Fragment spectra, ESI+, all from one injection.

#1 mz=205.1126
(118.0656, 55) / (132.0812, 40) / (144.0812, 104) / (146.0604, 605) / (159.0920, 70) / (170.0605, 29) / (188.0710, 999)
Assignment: No confident formula. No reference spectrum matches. Observed at 234 s.

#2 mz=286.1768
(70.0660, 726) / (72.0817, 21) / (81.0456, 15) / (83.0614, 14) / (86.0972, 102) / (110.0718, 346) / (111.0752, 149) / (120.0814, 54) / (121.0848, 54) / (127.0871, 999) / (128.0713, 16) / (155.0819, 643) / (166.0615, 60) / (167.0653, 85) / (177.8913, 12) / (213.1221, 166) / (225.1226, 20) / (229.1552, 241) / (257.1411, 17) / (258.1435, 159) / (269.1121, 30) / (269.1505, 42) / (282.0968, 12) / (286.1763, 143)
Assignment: C13H24N3O4+; most likely C13H23N3O4 as [M+H]+. No structure assigned. Class: Polypeptides. Observed at 238 s.
Structure candidates for C13H23N3O4 [M+H]+, most likely first: 0.21 Gly-Pro-Leu, CC(C)CC(NC(=O)C1CCCN1C(=O)CN)C(=O)O | 0.19 Gly-Pro-Ile, CCC(C)C(NC(=O)C1CCCN1C(=O)CN)C(=O)O | 0.60 not listed
Peak assignments: 70.0660 C4H8N+ | 86.0972 C5H12N+ | 110.0718 C5H8N3+ | 120.0814 C8H10N+ | 127.0871 C6H11N2O+ | 155.0819 C7H11N2O2+ | 229.1552 C11H21N2O3+ (C2H3NO lost) | 269.1505 C13H21N2O4+ (NH3 lost) | 286.1763 C13H24N3O4+ precursor

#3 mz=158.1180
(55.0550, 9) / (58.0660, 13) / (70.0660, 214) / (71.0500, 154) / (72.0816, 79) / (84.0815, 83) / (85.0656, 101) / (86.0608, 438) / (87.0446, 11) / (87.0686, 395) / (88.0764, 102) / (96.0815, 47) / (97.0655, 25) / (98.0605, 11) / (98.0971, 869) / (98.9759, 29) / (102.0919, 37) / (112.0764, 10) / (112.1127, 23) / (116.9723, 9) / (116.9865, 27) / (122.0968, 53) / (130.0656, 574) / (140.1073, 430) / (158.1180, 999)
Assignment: C8H16NO2+; most likely C8H15NO2 as [M+H]+. No structure assigned. Observed at 240 s.
Peak assignments: 70.0660 C4H8N+ (C4H8O2 lost) | 71.0500 C4H7O+ (C4H9NO lost) | 72.0816 C4H10N+ (C4H6O2 lost) | 84.0815 C5H10N+ (C3H6O2 lost) | 85.0656 C5H9O+ (C3H7NO lost) | 86.0608 C4H8NO+ (C4H8O lost) | 88.0764 C4H10NO+ (C4H6O lost) | 96.0815 C6H10N+ (C2H6O2 lost) | 98.0971 C6H12N+ (C2H4O2 lost) | 102.0919 C5H12NO+ (C3H4O lost) | 122.0968 C8H12N+ (2 H2O lost) | 140.1073 C8H14NO+ (H2O lost) | 158.1180 C8H16NO2+ precursor

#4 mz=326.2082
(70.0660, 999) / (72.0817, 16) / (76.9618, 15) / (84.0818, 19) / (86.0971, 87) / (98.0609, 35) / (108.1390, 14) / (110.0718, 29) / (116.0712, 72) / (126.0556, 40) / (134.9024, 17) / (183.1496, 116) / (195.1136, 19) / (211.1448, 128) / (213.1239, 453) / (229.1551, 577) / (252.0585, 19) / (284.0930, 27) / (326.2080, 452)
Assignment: Tentatively Ile-Pro-Pro, CCC(C)C(N)C(=O)N1CCCC1C(=O)N1CCCC1C(=O)O or a related isomer (C16H27N3O4, [M+H]+). Class: Polypeptides. Observed at 242 s.
Structure candidates for C16H27N3O4 [M+H]+, most likely first: 0.55 Ile-Pro-Pro, CCC(C)C(N)C(=O)N1CCCC1C(=O)N1CCCC1C(=O)O | 0.13 Leu-Pro-Pro, CC(C)CC(N)C(=O)N1CCCC1C(=O)N1CCCC1C(=O)O | 0.32 not listed
Peak assignments: 70.0660 C4H8N+ | 86.0971 C5H12N+ | 116.0712 C5H10NO2+ | 126.0556 C6H8NO2+ | 183.1496 C10H19N2O+ | 211.1448 C11H19N2O2+ | 213.1239 C10H17N2O3+ | 229.1551 C11H21N2O3+ (C5H7NO lost) | 326.2080 C16H28N3O4+ precursor

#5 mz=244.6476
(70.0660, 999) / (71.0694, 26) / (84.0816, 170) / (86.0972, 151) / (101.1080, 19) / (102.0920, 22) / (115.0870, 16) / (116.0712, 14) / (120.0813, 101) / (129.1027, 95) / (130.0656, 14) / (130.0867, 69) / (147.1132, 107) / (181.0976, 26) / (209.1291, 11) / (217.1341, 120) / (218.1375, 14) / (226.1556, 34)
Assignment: No confident formula. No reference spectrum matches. Observed at 249 s.

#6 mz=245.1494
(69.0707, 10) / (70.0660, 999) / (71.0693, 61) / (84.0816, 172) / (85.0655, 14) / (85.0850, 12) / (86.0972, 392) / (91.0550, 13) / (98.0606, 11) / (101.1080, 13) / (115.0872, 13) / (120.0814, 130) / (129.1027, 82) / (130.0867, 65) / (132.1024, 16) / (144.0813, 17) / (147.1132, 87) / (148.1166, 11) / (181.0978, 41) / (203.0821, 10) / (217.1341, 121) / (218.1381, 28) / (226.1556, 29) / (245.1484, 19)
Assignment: Low-mass fragments fit 147.1132 C6H15N2O2+, 130.0867 C6H12NO2+, 129.1027 C6H13N2O+, 86.0972 C5H12N+, 84.0816 C5H10N+. Commonly read as 86.0972 (leucine or isoleucine immonium), 84.0816 (lysine or pipecolate immonium), though other structures fit. No confident formula. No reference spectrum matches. Observed at 249 s.

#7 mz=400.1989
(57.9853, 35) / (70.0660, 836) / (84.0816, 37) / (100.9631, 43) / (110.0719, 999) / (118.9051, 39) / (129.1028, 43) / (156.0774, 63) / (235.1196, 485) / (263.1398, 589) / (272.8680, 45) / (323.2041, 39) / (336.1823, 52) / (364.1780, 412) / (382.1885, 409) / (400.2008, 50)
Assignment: Likely NC(Cc1cnc[nH]1)C(=O)N1CCCC1C(=O)NC(Cc1ccccc1)C(=O)O or a close isomer (C20H25N5O4, [M+H]+). Observed at 252 s.
Structure candidates for C20H25N5O4 [M+H]+, most likely first: 0.76 NC(Cc1cnc[nH]1)C(=O)N1CCCC1C(=O)NC(Cc1ccccc1)C(=O)O | 0.24 not listed
Peak assignments: 70.0660 C4H8N+ | 110.0719 C5H8N3+ | 129.1028 C6H13N2O+ | 156.0774 C6H10N3O2+ | 235.1196 C11H15N4O2+ | 263.1398 C14H19N2O3+ | 336.1823 C19H22N5O+ (CH2O2 + H2O lost) | 364.1780 C20H22N5O2+ (2 H2O lost) | 382.1885 C20H24N5O3+ (H2O lost) | 400.2008 C20H26N5O4+ precursor

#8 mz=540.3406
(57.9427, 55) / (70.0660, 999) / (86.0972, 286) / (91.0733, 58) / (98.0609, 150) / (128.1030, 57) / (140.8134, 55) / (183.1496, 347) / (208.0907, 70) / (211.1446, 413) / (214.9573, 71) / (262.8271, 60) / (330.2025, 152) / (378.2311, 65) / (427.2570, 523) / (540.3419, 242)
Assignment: Tentatively CCC(C)C(N)C(=O)N1CCCC1C(=O)N1CCCC1C(=O)NC(CC(C)C)C(=O)NC(C(=O)O)C(C)O or a related isomer (C26H45N5O7, [M+H]+). Observed at 260 s.
Structure candidates for C26H45N5O7 [M+H]+, most likely first: 0.28 CCC(C)C(N)C(=O)N1CCCC1C(=O)N1CCCC1C(=O)NC(CC(C)C)C(=O)NC(C(=O)O)C(C)O | 0.03 CCC(C)C(N)C(=O)N1CCCC1C(=O)N1CCCC1C(=O)NC(C(=O)NC(C(=O)O)C(C)O)C(C)CC (in silico) | 0.03 CC(C)CC(N)C(=O)N1CCCC1C(=O)N1CCCC1C(=O)NC(CC(C)C)C(=O)NC(C(=O)O)C(C)O (in silico) | 0.66 not listed
Peak assignments: 70.0660 C4H8N+ | 86.0972 C5H12N+ | 98.0609 C5H8NO+ | 183.1496 C10H19N2O+ | 211.1446 C11H19N2O2+ | 427.2570 C20H35N4O6+ | 540.3419 C26H46N5O7+ precursor

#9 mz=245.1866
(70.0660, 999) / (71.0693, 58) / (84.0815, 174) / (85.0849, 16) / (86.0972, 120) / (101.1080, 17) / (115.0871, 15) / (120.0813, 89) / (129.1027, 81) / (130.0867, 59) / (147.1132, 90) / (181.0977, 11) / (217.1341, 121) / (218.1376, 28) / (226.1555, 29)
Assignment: C12H25N2O3+; most likely C12H24N2O3 as [M+H]+. No structure assigned. Class: Carboxylic acids and derivatives. Observed at 264 s.
Structure candidates for C12H24N2O3 [M+H]+, most likely first: 0.11 6-amino-2-(hexanoylamino)hexanoic acid, CCCCCC(=O)NC(CCCCN)C(=O)O | 0.05 Ornithine-C7:0, CCCCCCC(=O)NC(CCCN)C(=O)O | 0.84 not listed
Peak assignments: 70.0660 C4H8N+ | 84.0815 C5H10N+ | 86.0972 C5H12N+ | 120.0813 C8H10N+ | 129.1027 C6H13N2O+ | 130.0867 C6H12NO2+ | 147.1132 C6H15N2O2+ (C6H10O lost)

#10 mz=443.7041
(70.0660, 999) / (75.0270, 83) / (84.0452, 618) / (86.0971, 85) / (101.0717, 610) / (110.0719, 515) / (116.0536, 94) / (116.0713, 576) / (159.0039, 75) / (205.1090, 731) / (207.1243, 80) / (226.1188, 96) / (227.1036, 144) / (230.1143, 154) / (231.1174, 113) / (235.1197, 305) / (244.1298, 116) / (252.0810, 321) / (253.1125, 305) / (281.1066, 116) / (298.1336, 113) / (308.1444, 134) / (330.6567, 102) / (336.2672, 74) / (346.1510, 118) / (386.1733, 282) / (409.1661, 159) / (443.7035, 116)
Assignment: Low-mass fragments fit 116.0713 C5H10NO2+, 110.0719 C5H8N3+, 101.0717 C4H9N2O+, 86.0971 C5H12N+, 84.0452 C4H6NO+. Commonly read as 110.0719 (histidine immonium), 84.0452 (glutamate or glutamine fragment), though other structures fit. No confident formula. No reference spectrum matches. Observed at 264 s.

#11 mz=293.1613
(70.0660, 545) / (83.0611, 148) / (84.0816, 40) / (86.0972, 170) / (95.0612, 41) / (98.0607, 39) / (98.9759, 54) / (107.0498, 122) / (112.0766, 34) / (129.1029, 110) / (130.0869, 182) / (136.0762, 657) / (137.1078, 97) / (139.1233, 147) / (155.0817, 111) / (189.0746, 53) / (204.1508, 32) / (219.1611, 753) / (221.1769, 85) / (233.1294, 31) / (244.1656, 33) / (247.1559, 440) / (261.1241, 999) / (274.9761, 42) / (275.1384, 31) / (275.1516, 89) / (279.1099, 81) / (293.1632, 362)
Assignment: C14H21N4O3+; most likely C14H20N4O3 as [M+H]+. No structure assigned. Observed at 266 s.
Peak assignments: 70.0660 C4H8N+ | 83.0611 C4H7N2+ | 86.0972 C5H12N+ | 95.0612 C5H7N2+ | 107.0498 C7H7O+ | 129.1029 C6H13N2O+ | 130.0869 C6H12NO2+ | 136.0762 C8H10NO+ | 137.1078 C8H13N2+ | 139.1233 C8H15N2+ | 155.0817 C7H11N2O2+ | 219.1611 C12H19N4+ (C2H2O3 lost) | 221.1769 C12H21N4+ (C2O3 lost) | 247.1559 C13H19N4O+ (CH2O2 lost) | 275.1516 C14H19N4O2+ (H2O lost) | 293.1632 C14H21N4O3+ precursor

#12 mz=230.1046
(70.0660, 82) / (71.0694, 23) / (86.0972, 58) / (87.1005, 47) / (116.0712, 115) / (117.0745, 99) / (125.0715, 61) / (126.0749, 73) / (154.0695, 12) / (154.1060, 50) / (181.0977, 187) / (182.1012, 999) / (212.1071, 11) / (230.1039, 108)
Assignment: The ion is C10H17N2O2S+. The selected precursor is its M+1 isotope peak. Observed at 272 s.

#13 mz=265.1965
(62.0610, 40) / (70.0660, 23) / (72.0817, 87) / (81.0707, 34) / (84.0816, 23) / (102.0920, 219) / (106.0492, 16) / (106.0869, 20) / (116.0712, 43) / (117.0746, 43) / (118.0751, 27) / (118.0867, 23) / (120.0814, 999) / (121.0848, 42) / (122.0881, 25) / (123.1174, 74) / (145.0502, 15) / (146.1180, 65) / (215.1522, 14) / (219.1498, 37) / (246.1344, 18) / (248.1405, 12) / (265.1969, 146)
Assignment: Low-mass fragments fit 146.1180 C7H16NO2+, 102.0920 C5H12NO+. No confident formula. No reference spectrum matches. Observed at 275 s.

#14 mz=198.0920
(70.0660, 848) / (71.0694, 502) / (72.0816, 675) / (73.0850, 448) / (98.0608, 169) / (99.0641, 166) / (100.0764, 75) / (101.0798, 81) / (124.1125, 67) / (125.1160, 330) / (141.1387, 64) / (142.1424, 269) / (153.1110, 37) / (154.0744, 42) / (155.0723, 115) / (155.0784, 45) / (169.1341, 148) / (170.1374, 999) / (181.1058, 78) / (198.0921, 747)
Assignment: The ion is C13H12NO+. This ion alone may not settle the call. Observed at 276 s.

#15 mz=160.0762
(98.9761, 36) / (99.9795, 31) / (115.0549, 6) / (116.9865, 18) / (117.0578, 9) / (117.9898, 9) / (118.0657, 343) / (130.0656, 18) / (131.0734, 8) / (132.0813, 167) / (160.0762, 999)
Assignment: Tentatively Indole-3-acetaldehyde, O=CCc1c[nH]c2ccccc12 (C10H9NO, [M+H]+). Observed at 277 s.
Structure candidates for C10H9NO [M+H]+, most likely first: 0.59 Indole-3-acetaldehyde, O=CCc1c[nH]c2ccccc12 | 0.41 not listed
Peak assignments: 118.0657 C8H8N+ (C2H2O lost) | 130.0656 C9H8N+ (CH2O lost) | 132.0813 C9H10N+ (CO lost) | 160.0762 C10H10NO+ precursor

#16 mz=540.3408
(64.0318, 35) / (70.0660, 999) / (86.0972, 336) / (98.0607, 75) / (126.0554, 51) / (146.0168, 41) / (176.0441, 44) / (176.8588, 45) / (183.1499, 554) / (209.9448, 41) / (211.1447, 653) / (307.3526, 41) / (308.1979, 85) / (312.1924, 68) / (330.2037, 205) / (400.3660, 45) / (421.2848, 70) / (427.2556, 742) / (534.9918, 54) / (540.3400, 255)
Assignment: Tentatively CCC(C)C(N)C(=O)N1CCCC1C(=O)N1CCCC1C(=O)NC(CC(C)C)C(=O)NC(C(=O)O)C(C)O or a related isomer (C26H45N5O7, [M+H]+). Observed at 281 s.
Structure candidates for C26H45N5O7 [M+H]+, most likely first: 0.28 CCC(C)C(N)C(=O)N1CCCC1C(=O)N1CCCC1C(=O)NC(CC(C)C)C(=O)NC(C(=O)O)C(C)O | 0.03 CCC(C)C(N)C(=O)N1CCCC1C(=O)N1CCCC1C(=O)NC(C(=O)NC(C(=O)O)C(C)O)C(C)CC (in silico) | 0.03 CC(C)CC(N)C(=O)N1CCCC1C(=O)N1CCCC1C(=O)NC(CC(C)C)C(=O)NC(C(=O)O)C(C)O (in silico) | 0.66 not listed
Peak assignments: 70.0660 C4H8N+ | 86.0972 C5H12N+ | 98.0607 C5H8NO+ | 126.0554 C6H8NO2+ | 183.1499 C10H19N2O+ | 211.1447 C11H19N2O2+ | 308.1979 C16H26N3O3+ | 312.1924 C15H26N3O4+ | 330.2037 C15H28N3O5+ | 427.2556 C20H35N4O6+ | 540.3400 C26H46N5O7+ precursor

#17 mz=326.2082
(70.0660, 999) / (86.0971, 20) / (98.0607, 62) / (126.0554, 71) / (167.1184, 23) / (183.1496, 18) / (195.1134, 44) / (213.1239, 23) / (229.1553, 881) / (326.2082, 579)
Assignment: Tentatively Pro-Pro-Ile, CCC(C)C(NC(=O)C1CCCN1C(=O)C1CCCN1)C(=O)O or a related isomer (C16H27N3O4, [M+H]+). Observed at 284 s.
Structure candidates for C16H27N3O4 [M+H]+, most likely first: 0.05 Pro-Pro-Ile, CCC(C)C(NC(=O)C1CCCN1C(=O)C1CCCN1)C(=O)O | 0.05 Pro-Pro-Leu, CC(C)CC(NC(=O)C1CCCN1C(=O)C1CCCN1)C(=O)O | 0.90 not listed
Peak assignments: 70.0660 C4H8N+ | 98.0607 C5H8NO+ | 126.0554 C6H8NO2+ | 195.1134 C10H15N2O2+ | 229.1553 C11H21N2O3+ (C5H7NO lost) | 326.2082 C16H28N3O4+ precursor

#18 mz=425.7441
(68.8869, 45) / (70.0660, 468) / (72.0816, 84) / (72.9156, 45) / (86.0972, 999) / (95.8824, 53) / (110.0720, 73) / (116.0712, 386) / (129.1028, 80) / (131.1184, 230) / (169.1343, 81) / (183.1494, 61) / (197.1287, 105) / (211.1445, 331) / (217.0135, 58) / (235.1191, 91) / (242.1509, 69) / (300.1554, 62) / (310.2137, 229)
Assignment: Low-mass fragments fit 169.1343 C9H17N2O+, 131.1184 C6H15N2O+, 129.1028 C6H13N2O+, 116.0712 C5H10NO2+, 110.0720 C5H8N3+, 86.0972 C5H12N+. Commonly read as 86.0972 (leucine or isoleucine immonium), though other structures fit. No confident formula. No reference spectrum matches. Observed at 285 s.

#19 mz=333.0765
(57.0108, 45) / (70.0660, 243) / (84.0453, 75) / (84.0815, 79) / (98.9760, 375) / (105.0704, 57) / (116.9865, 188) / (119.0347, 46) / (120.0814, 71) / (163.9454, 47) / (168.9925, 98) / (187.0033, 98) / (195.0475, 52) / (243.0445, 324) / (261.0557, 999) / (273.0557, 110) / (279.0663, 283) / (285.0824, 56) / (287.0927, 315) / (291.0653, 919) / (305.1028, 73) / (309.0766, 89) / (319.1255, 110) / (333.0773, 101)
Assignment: Neutral losses: C2H2O to 291.0653, C2H4O2 to 273.0557. Low-mass fragments fit 120.0814 C8H10N+, 105.0704 C8H9+, 84.0815 C5H10N+. No confident formula. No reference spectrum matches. Observed at 285 s.

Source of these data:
Organism: Bacillus amyloliquefaciens
Instrument: Q Exactive
Preparation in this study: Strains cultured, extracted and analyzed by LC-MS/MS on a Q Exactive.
Strain: GZYCT-4
Project: Tiny Earth JGI strains Batch 1
Keywords: Tiny Earth, JGI, Antibiotic Discovery
